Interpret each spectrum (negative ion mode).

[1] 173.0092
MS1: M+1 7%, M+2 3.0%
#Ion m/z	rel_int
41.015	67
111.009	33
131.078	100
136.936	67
Ion formula probably C6H5O6-. Some main peaks are unassigned, so the spectrum may be mixed. Elutes at 496 s.

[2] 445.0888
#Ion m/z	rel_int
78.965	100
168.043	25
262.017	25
Reads as inorganic or metal-containing ion. A better scan would help confirm this. Elutes at 496 s.

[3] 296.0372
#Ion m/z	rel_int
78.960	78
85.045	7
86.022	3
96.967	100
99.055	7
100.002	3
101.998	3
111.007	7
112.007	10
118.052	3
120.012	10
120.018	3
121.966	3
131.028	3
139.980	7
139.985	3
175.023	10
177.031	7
Reads as inorganic or metal-containing ion. Elutes at 497 s.

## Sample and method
Organism or sample type: Homo sapiens
MS platform: ABI Sciex 6600 TripleTOF
Study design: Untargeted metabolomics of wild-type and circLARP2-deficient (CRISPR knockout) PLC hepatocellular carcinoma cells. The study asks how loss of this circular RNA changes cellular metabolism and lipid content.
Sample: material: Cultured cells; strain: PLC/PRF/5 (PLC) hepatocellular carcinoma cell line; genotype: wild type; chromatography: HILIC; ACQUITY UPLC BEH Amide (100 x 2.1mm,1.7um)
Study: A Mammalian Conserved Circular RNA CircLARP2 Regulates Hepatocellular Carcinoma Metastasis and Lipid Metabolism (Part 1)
